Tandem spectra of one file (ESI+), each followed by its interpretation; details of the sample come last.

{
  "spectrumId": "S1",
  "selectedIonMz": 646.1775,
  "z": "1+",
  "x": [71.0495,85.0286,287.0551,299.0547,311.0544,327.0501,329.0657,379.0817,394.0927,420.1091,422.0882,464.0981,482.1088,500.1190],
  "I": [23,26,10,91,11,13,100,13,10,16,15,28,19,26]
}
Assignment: Likely formula C30H31NO15 ([M+H]+, ion C30H32NO15+). Confidence 0.76. RT = 10.2 min.
Peaks: 500.1190 C24H22NO11+; 482.1088 C24H20NO10+; 464.0981 C24H18NO9+; 422.0882 C22H16NO8+; 420.1091 C23H18NO7+; 394.0927 C21H16NO7+; 379.0817 C21H15O7+; 329.0657 C17H13O7+; 327.0501 C17H11O7+; 311.0544 C17H11O6+; 299.0547 C16H11O6+; 287.0551 C15H11O6+; 85.0286 C4H5O2+; 71.0495 C4H7O+

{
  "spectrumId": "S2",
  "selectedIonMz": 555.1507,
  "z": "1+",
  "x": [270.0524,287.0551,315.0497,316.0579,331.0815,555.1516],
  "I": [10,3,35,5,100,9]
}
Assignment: Ranked ion formulas (unconfirmed): C28H27O12+ 0.81. Top candidate: [M+H]+ of C28H26O12. If C28H27O12+: assigned ions: 331.0815 C17H15O7+, 315.0497 C16H11O7+. RT = 10.2 min

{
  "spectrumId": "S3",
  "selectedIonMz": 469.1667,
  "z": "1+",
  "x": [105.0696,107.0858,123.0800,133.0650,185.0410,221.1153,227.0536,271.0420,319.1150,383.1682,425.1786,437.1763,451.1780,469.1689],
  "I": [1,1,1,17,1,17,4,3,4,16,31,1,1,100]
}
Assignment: Likely formula C20H30O11 ([M+Na]+, ion C20H30NaO11+). Confidence 0.86. RT = 10.3 min.
Peaks: 469.1689 C20H30NaO11+ (precursor); 425.1786 C19H30NaO9+; 383.1682 C17H28NaO8+; 319.1150 C15H20NaO6+; 271.0420 C9H12NaO8+; 227.0536 C8H12NaO6+; 221.1153 C11H18NaO3+; 133.0650 C9H9O+; 105.0696 C8H9+

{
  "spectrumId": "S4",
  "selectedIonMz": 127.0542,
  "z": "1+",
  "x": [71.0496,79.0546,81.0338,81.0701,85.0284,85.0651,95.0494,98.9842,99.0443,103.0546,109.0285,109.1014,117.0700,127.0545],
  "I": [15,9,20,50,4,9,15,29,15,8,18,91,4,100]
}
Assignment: Best ion formula, uncertain: C10H7+. This scan alone may not settle the call. Much of the strong signal is not assigned to this ion. RT = 10.3 min

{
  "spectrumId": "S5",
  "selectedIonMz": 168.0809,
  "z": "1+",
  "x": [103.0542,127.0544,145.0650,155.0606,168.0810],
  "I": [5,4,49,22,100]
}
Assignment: Best ion formula, uncertain: C12H10N+. This ion alone may not settle the call. RT = 10.3 min

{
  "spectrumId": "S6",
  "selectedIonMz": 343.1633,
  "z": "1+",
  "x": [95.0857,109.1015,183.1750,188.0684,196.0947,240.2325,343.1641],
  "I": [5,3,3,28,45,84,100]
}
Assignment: Likely formula C17H24N2O4 ([M+Na]+, ion C17H24N2NaO4+). RT = 10.3 min

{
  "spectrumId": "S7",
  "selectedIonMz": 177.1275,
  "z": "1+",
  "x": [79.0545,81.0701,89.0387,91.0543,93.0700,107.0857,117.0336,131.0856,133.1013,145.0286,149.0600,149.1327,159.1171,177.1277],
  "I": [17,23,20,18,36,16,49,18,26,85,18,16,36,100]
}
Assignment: Composition C12H17O+; not identified further. Confidence 1.00. RT = 10.3 min.
Peaks: 177.1277 C12H17O+ (precursor); 159.1171 C12H15+; 149.1327 C11H17+; 133.1013 C10H13+; 131.0856 C10H11+; 107.0857 C8H11+; 93.0700 C7H9+; 91.0543 C7H7+; 89.0387 C7H5+; 81.0701 C6H9+; 79.0545 C6H7+

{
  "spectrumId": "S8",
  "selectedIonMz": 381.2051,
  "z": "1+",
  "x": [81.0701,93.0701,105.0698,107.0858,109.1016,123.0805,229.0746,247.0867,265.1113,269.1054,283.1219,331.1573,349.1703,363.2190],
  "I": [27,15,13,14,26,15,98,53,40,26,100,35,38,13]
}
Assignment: Reads as metal adduct ion. Confidence 0.50. RT = 10.3 min

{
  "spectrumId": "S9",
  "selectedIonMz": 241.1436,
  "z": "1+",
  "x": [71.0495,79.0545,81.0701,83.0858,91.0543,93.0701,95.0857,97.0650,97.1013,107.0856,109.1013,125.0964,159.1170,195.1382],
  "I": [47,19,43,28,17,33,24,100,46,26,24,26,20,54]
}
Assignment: Tentatively the lipid FA 13:3;O2 (C13H20O4, [M+H]+). Confidence 0.50. RT = 10.3 min.
Peaks: 195.1382 C12H19O2+; 159.1170 C12H15+; 125.0964 C8H13O+; 109.1013 C8H13+; 107.0856 C8H11+; 97.1013 C7H13+; 97.0650 C6H9O+; 95.0857 C7H11+; 93.0701 C7H9+; 91.0543 C7H7+; 83.0858 C6H11+; 81.0701 C6H9+; 79.0545 C6H7+; 71.0495 C4H7O+

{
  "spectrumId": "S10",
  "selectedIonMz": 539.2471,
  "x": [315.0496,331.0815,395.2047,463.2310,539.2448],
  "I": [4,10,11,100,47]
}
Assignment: Best ion formula, uncertain: C25H40NaO11+. Confidence 0.61. RT = 10.3 min.
Peaks: 539.2448 C25H40NaO11+ (precursor); 463.2310 C23H36NaO8+; 395.2047 C19H32NaO7+

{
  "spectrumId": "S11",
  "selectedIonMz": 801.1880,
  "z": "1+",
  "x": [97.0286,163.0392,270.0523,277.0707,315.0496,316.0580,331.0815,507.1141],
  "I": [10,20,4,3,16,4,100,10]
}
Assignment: Likely formula C37H36O20 ([M+H]+, ion C37H37O20+). Class: Flavonoids. Confidence 0.84. RT = 10.4 min.
Ranked candidates for C37H36O20 [M+H]+: COc1cc(-c2cc(=O)c3c(O)cc(OC4OC(C(=O)O)C(O)C(O)C4OC4OCC(O)(COC(=O)C=Cc5ccc(O)c(O)c5)C4O)cc3o2)cc(OC)c1O (in silico) 11%; something else 89%
Peaks: 507.1141 C23H23O13+; 331.0815 C17H15O7+; 315.0496 C16H11O7+; 163.0392 C9H7O3+; 97.0286 C5H5O2+

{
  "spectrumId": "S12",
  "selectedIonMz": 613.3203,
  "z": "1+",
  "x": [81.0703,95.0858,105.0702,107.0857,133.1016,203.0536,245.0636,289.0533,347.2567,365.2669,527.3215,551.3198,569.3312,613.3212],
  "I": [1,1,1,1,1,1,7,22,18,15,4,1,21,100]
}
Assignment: Likely formula C29H50O12 ([M+Na]+, ion C29H50NaO12+). Confidence 0.79. RT = 10.4 min.
Peaks: 613.3212 C29H50NaO12+ (precursor); 569.3312 C28H50NaO10+; 551.3198 C28H48NaO9+; 365.2669 C20H38NaO4+; 347.2567 C20H36NaO3+; 289.0533 C9H14NaO9+; 245.0636 C8H14NaO7+; 203.0536 C6H12NaO6+; 133.1016 C10H13+; 107.0857 C8H11+; 105.0702 C8H9+; 95.0858 C7H11+; 81.0703 C6H9+

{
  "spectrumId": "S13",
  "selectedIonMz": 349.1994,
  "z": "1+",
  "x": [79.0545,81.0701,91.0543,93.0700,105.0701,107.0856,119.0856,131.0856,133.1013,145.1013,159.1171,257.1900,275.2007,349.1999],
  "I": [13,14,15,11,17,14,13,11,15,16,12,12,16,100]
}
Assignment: Likely formula C18H30O5 ([M+Na]+, ion C18H30NaO5+). Confidence 0.80. RT = 10.4 min.
Peaks: 349.1999 C18H30NaO5+ (precursor); 275.2007 C18H27O2+; 257.1900 C18H25O+; 159.1171 C12H15+; 145.1013 C11H13+; 133.1013 C10H13+; 131.0856 C10H11+; 119.0856 C9H11+; 107.0856 C8H11+; 105.0701 C8H9+; 93.0700 C7H9+; 91.0543 C7H7+; 81.0701 C6H9+; 79.0545 C6H7+

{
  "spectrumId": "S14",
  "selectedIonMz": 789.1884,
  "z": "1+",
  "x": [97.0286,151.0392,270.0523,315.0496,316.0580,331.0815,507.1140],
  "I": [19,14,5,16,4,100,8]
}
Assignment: Likely formula C36H36O20 ([M+H]+, ion C36H37O20+). Confidence 0.76. RT = 10.4 min.
Peaks: 507.1140 C23H23O13+; 331.0815 C17H15O7+; 315.0496 C16H11O7+; 151.0392 C8H7O3+; 97.0286 C5H5O2+

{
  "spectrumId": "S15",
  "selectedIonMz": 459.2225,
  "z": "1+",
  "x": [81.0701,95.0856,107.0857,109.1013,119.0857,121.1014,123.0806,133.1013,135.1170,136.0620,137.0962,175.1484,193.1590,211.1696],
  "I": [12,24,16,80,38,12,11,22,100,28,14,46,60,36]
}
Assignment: Tentatively CC1=CC(=O)CC(C)(C)C1CCC(C)OC1OC(COC(=O)CC(=O)O)C(O)C(O)C1O or a related isomer (C22H34O10, [M+H]+). Class: Fatty Acyls. Confidence 0.52. RT = 10.5 min.
Ranked candidates for C22H34O10 [M+H]+: CC1=CC(=O)CC(C)(C)C1CCC(C)OC1OC(COC(=O)CC(=O)O)C(O)C(O)C1O 40%; something else 60%
Peaks: 211.1696 C13H23O2+; 193.1590 C13H21O+; 175.1484 C13H19+; 137.0962 C9H13O+; 135.1170 C10H15+; 133.1013 C10H13+; 123.0806 C8H11O+; 121.1014 C9H13+; 119.0857 C9H11+; 109.1013 C8H13+; 107.0857 C8H11+; 95.0856 C7H11+; 81.0701 C6H9+

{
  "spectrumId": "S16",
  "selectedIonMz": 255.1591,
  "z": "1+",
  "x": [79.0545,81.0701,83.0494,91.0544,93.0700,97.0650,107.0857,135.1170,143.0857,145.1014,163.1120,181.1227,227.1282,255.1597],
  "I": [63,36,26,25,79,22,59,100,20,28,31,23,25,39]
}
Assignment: Likely formula C14H22O4 ([M+H]+, ion C14H23O4+). Confidence 0.75. RT = 10.5 min.
Peaks: 255.1597 C14H23O4+ (precursor); 227.1282 C12H19O4+; 181.1227 C11H17O2+; 163.1120 C11H15O+; 145.1014 C11H13+; 143.0857 C11H11+; 135.1170 C10H15+; 107.0857 C8H11+; 97.0650 C6H9O+; 93.0700 C7H9+; 91.0544 C7H7+; 83.0494 C5H7O+; 81.0701 C6H9+; 79.0545 C6H7+

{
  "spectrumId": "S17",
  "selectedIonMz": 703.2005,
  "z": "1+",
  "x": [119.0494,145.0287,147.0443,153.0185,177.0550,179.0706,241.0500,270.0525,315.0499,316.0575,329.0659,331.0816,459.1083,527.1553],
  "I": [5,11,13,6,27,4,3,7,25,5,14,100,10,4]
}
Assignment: Best ion formula, uncertain: C37H35O14+. Confidence 0.51. RT = 10.5 min.
Peaks: 527.1553 C27H27O11+; 459.1083 C26H19O8+; 331.0816 C17H15O7+; 329.0659 C17H13O7+; 315.0499 C16H11O7+; 179.0706 C10H11O3+; 177.0550 C10H9O3+; 153.0185 C7H5O4+; 147.0443 C9H7O2+; 145.0287 C9H5O2+; 119.0494 C8H7O+

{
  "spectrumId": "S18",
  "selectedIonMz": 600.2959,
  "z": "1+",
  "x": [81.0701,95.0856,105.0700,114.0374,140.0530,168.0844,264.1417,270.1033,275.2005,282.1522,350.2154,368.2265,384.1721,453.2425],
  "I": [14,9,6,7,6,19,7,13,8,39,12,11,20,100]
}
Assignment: Best ion formula, uncertain: C28H46N3O9S+. This ion alone may not settle the call. Confidence 0.51. RT = 10.5 min.
Peaks: 453.2425 C23H37N2O5S+; 384.1721 C18H28N2O5S+•; 368.2265 C20H34NO3S+; 350.2154 C20H32NO2S+; 282.1522 C15H24NO2S+; 275.2005 C18H27O2+; 270.1033 C18H12N3+; 264.1417 C15H22NOS+; 168.0844 C9H14NS+; 140.0530 C7H10NS+; 114.0374 C5H8NS+; 105.0700 C8H9+; 95.0856 C7H11+; 81.0701 C6H9+

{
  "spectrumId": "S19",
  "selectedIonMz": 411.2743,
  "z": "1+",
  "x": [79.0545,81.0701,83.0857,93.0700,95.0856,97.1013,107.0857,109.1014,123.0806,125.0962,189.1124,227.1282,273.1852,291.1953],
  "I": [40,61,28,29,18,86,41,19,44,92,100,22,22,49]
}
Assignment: Best ion formula, uncertain: C23H39O6+. Confidence 0.63. RT = 10.5 min.
Peaks: 291.1953 C18H27O3+; 227.1282 C12H19O4+; 189.1124 C9H17O4+; 125.0962 C8H13O+; 123.0806 C8H11O+; 109.1014 C8H13+; 107.0857 C8H11+; 97.1013 C7H13+; 95.0856 C7H11+; 93.0700 C7H9+; 83.0857 C6H11+; 81.0701 C6H9+; 79.0545 C6H7+

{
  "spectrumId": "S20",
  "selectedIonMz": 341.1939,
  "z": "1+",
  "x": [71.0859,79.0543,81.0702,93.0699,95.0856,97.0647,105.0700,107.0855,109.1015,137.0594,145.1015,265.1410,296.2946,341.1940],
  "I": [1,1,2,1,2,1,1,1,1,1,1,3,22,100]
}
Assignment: Small ions: 107.0855 C8H11+, 95.0856 C7H11+, 93.0699 C7H9+, 81.0702 C6H9+. RT = 10.5 min

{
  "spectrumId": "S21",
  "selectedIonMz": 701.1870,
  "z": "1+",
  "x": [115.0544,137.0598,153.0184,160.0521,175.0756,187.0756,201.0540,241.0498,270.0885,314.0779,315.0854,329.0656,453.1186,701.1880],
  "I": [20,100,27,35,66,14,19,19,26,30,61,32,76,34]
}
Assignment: Likely formula C37H32O14 ([M+H]+, ion C37H33O14+). Confidence 0.81. RT = 10.5 min.
Peaks: 701.1880 C37H33O14+ (precursor); 453.1186 C24H21O9+; 329.0656 C17H13O7+; 314.0779 C17H14O6+•; 270.0885 C16H14O4+•; 241.0498 C14H9O4+; 201.0540 C12H9O3+; 187.0756 C12H11O2+; 175.0756 C11H11O2+; 160.0521 C10H8O2+•; 153.0184 C7H5O4+; 137.0598 C8H9O2+; 115.0544 C9H7+

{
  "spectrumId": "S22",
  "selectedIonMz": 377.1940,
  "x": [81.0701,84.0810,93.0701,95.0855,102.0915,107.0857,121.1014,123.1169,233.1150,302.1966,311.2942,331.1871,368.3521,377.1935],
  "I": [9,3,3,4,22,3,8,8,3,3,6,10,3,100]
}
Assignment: Small ions: 123.1169 C9H15+, 121.1014 C9H13+, 107.0857 C8H11+, 102.0915 C5H12NO+, 95.0855 C7H11+, 93.0701 C7H9+, 84.0810 C5H10N+, 81.0701 C6H9+. Often a marker: 84.0810 (lysine or pipecolate immonium); isomers are possible. RT = 10.5 min

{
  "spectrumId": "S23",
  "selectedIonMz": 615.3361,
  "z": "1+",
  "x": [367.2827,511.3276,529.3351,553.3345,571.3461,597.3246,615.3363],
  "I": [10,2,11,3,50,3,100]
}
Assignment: Likely formula C29H52O12 ([M+Na]+, ion C29H52NaO12+). Confidence 0.86. RT = 10.6 min.
Peaks: 615.3363 C29H52NaO12+ (precursor); 597.3246 C29H50NaO11+; 571.3461 C28H52NaO10+; 553.3345 C28H50NaO9+; 529.3351 C26H50NaO9+; 511.3276 C28H47O8+; 367.2827 C20H40NaO4+

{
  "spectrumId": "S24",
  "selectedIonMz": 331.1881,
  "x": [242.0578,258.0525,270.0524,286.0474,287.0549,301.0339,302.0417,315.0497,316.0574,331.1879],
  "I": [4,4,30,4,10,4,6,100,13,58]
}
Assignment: Composition C18H28NaO4+; not identified further. This scan alone may not settle the call. RT = 10.6 min

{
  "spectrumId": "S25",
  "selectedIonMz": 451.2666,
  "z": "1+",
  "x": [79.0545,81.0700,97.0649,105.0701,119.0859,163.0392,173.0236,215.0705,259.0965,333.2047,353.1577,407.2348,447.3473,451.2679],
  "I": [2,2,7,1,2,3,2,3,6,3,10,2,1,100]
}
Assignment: Small ions: 119.0859 C9H11+, 105.0701 C8H9+, 97.0649 C6H9O+, 81.0700 C6H9+, 79.0545 C6H7+. Ranked ion formulas (unconfirmed): C23H40NaO7+ 0.14. RT = 10.6 min

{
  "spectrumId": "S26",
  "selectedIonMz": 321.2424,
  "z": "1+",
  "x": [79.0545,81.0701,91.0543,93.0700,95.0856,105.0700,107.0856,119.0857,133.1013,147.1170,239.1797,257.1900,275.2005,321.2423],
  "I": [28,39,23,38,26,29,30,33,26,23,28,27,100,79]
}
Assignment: Tentatively the lipid FA 18:4;O ethyl ester (C20H32O3, [M+H]+). Confidence 0.68. RT = 10.7 min.
Peaks: 321.2423 C20H33O3+ (precursor); 275.2005 C18H27O2+; 257.1900 C18H25O+; 239.1797 C18H23+; 147.1170 C11H15+; 133.1013 C10H13+; 119.0857 C9H11+; 107.0856 C8H11+; 105.0700 C8H9+; 95.0856 C7H11+; 93.0700 C7H9+; 91.0543 C7H7+; 81.0701 C6H9+; 79.0545 C6H7+

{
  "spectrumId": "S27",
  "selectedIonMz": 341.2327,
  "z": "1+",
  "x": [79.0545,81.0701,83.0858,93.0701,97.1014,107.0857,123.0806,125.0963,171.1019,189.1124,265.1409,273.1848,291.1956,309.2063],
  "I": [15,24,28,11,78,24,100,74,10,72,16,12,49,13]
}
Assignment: Tentatively the lipid FA 18:3;O3 methyl ester (C19H32O5, [M+H]+). Confidence 0.57. RT = 10.7 min.
Peaks: 309.2063 C18H29O4+; 291.1956 C18H27O3+; 273.1848 C18H25O2+; 189.1124 C9H17O4+; 171.1019 C9H15O3+; 125.0963 C8H13O+; 123.0806 C8H11O+; 107.0857 C8H11+; 97.1014 C7H13+; 93.0701 C7H9+; 83.0858 C6H11+; 81.0701 C6H9+; 79.0545 C6H7+

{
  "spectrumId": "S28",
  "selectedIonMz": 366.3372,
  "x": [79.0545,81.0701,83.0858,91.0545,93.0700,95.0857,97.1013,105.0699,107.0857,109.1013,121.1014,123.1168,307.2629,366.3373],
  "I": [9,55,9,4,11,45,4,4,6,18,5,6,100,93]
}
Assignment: Tentatively the lipid FA 18:2 ester of choline (C23H44NO2, [M]+). Confidence 0.62. RT = 10.7 min.
Peaks: 366.3373 C23H44NO2+ (precursor); 307.2629 C20H35O2+; 123.1168 C9H15+; 121.1014 C9H13+; 109.1013 C8H13+; 107.0857 C8H11+; 105.0699 C8H9+; 95.0857 C7H11+; 93.0700 C7H9+; 91.0545 C7H7+; 83.0858 C6H11+; 81.0701 C6H9+; 79.0545 C6H7+

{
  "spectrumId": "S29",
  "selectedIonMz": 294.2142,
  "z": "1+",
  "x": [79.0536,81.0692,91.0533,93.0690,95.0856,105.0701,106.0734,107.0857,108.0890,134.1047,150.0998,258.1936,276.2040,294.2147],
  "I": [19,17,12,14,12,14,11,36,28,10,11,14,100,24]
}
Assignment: Composition C18H29O3+; not identified further. The selected precursor is its M+1 isotope peak. RT = 10.7 min

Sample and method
Source given for the study: Solanum lycopersicum
Acquired on: Q Exactive
Study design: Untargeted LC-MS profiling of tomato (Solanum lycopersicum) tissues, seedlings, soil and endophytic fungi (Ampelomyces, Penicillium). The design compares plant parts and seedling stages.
This injection: extract: methanol-water (1:1); method: Scherzo column, positive ESI, Q Exactive
Dataset: Tomato Endophyte Positive Mode
